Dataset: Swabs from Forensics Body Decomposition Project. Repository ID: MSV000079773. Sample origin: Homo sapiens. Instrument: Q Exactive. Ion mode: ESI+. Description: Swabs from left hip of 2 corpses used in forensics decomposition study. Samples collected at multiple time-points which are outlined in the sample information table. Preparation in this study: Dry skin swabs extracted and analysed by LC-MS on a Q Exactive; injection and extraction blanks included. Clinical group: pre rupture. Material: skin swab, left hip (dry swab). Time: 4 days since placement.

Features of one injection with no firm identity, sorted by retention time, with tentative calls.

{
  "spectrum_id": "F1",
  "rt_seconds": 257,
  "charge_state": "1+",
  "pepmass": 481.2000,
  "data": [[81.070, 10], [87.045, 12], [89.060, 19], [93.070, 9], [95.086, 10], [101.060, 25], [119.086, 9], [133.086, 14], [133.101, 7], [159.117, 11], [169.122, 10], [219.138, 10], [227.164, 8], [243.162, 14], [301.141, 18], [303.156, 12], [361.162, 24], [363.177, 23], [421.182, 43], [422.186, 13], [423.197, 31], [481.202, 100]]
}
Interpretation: By mass alone: 159.117 C12H15+, 119.086 C9H11+, 101.060 C5H9O2+, 95.086 C7H11+, 93.070 C7H9+, 89.060 C4H9O2+, 87.045 C4H7O2+, 81.070 C6H9+. Possible markers: 89.060 (polyethylene glycol unit).

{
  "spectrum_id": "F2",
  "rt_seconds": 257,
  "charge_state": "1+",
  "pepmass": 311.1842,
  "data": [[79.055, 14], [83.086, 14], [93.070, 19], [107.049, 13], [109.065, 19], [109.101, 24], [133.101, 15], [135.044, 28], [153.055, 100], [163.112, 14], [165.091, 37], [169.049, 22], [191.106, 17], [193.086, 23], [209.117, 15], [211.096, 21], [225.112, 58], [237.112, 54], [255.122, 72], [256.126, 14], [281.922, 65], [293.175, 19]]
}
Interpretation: Ion C17H27O5+, likely [M+H]+ of C17H26O5; structure open. Confidence 0.76.
Assigned peaks: m/z 79.055 C6H7+; m/z 83.086 C6H11+; m/z 93.070 C7H9+; m/z 107.049 C7H7O+; m/z 109.065 C7H9O+; m/z 109.101 C8H13+; m/z 135.044 C8H7O2+ loss of C9H20O3; m/z 153.055 C8H9O3+ loss of C9H18O2; m/z 163.112 C11H15O+ loss of C6H12O4; m/z 165.091 C10H13O2+ loss of C7H14O3; m/z 169.049 C8H9O4+ loss of C9H18O; m/z 191.106 C12H15O2+ loss of C5H12O3; m/z 193.086 C11H13O3+ loss of C6H14O2; m/z 209.117 C12H17O3+ loss of C5H10O2; m/z 211.096 C11H15O4+ loss of C6H12O; m/z 225.112 C12H17O4+ loss of C5H10O; m/z 237.112 C13H17O4+ loss of C4H10O; m/z 255.122 C13H19O5+ loss of C4H8; m/z 293.175 C17H25O4+ loss of H2O

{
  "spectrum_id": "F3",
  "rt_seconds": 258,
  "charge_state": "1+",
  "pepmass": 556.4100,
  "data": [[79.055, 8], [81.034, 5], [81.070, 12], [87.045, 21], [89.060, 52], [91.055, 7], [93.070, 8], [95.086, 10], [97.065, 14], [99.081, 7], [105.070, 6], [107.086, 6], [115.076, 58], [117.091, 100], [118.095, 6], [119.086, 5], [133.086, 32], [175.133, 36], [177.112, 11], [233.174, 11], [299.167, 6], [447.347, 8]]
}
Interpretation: By mass alone: 119.086 C9H11+, 117.091 C6H13O2+, 115.076 C6H11O2+, 107.086 C8H11+, 105.070 C8H9+, 99.081 C6H11O+, 97.065 C6H9O+, 95.086 C7H11+, 93.070 C7H9+, 91.055 C7H7+, 89.060 C4H9O2+, 87.045 C4H7O2+, 81.070 C6H9+, 81.034 C5H5O+, 79.055 C6H7+. Possible markers: 89.060 (polyethylene glycol unit).

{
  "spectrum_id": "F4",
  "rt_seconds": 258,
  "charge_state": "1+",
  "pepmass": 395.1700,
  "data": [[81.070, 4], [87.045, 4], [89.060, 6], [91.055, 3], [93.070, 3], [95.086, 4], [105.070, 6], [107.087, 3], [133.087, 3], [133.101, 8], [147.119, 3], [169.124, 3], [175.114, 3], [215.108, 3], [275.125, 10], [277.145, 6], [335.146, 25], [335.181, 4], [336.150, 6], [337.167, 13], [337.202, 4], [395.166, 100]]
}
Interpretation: Ion C18H28NaO8+, likely [M+Na]+ of C18H28O8; structure open. Confidence 0.81.
Assigned peaks: m/z 81.070 C6H9+; m/z 87.045 C4H7O2+; m/z 89.060 C4H9O2+; m/z 91.055 C7H7+; m/z 93.070 C7H9+; m/z 95.086 C7H11+; m/z 105.070 C8H9+; m/z 215.108 C14H15O2+ loss of C4H13NaO6; m/z 275.125 C14H20NaO4+ loss of C4H8O4; m/z 277.145 C16H21O4+ loss of C2H7NaO4; m/z 335.146 C16H24NaO6+ loss of C2H4O2; m/z 337.167 C18H25O6+ loss of H3NaO2; m/z 395.166 precursor

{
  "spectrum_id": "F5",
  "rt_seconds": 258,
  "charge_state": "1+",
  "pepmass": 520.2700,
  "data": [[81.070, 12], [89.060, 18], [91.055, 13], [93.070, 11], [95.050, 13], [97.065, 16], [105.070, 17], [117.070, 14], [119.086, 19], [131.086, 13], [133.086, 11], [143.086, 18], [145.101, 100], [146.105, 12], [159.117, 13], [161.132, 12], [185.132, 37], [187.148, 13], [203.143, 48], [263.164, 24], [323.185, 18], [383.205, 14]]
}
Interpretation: By mass alone: 161.132 C12H17+, 159.117 C12H15+, 145.101 C11H13+, 143.086 C11H11+, 131.086 C10H11+, 119.086 C9H11+, 117.070 C9H9+, 105.070 C8H9+, 97.065 C6H9O+, 95.050 C6H7O+, 93.070 C7H9+, 91.055 C7H7+, 89.060 C4H9O2+, 81.070 C6H9+. Possible markers: 89.060 (polyethylene glycol unit).

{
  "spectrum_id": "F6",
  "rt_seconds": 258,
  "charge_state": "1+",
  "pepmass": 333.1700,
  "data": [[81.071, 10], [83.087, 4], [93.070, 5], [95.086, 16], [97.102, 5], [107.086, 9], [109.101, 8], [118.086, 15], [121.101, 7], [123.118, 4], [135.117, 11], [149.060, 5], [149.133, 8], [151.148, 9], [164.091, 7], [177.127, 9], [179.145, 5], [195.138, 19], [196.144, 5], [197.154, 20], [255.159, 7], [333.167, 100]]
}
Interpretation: By mass alone: 151.148 C11H19+, 149.133 C11H17+, 135.117 C10H15+, 121.101 C9H13+, 118.086 C5H12NO2+, 109.101 C8H13+, 107.086 C8H11+, 95.086 C7H11+, 93.070 C7H9+.

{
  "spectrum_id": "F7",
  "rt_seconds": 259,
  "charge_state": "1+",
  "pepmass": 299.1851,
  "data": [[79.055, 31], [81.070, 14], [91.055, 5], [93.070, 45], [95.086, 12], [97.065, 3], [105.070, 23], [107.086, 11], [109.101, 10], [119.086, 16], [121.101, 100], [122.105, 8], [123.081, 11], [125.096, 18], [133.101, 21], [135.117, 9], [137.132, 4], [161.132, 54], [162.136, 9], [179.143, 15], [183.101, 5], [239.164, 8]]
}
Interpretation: Ion C16H27O5+, likely [M+H]+ of C16H26O5; structure open. Confidence 0.74.
Assigned peaks: m/z 79.055 C6H7+; m/z 81.070 C6H9+; m/z 91.055 C7H7+; m/z 93.070 C7H9+; m/z 95.086 C7H11+; m/z 105.070 C8H9+ loss of C8H18O5; m/z 107.086 C8H11+ loss of C8H16O5; m/z 109.101 C8H13+ loss of C8H14O5; m/z 119.086 C9H11+ loss of C7H16O5; m/z 121.101 C9H13+ loss of C7H14O5; m/z 123.081 C8H11O+ loss of C8H16O4; m/z 125.096 C8H13O+ loss of C8H14O4; m/z 135.117 C10H15+ loss of C6H12O5; m/z 137.132 C10H17+ loss of C6H10O5; m/z 161.132 C12H17+ loss of C4H10O5; m/z 179.143 C12H19O+ loss of C4H8O4; m/z 183.101 C10H15O3+ loss of C6H12O2; m/z 239.164 C14H23O3+ loss of C2H4O2

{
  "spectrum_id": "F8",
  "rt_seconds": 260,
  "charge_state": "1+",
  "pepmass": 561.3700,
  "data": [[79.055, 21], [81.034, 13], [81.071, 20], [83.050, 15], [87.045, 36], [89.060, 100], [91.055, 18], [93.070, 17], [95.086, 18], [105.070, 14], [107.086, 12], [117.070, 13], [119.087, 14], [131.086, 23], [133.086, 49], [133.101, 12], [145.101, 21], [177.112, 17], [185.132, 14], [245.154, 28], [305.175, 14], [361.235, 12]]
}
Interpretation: By mass alone: 145.101 C11H13+, 131.086 C10H11+, 117.070 C9H9+, 107.086 C8H11+, 105.070 C8H9+, 95.086 C7H11+, 93.070 C7H9+, 91.055 C7H7+, 89.060 C4H9O2+, 87.045 C4H7O2+, 83.050 C5H7O+, 81.071 C6H9+, 81.034 C5H5O+, 79.055 C6H7+. Possible markers: 91.055 (benzyl or tropylium), 89.060 (polyethylene glycol unit).
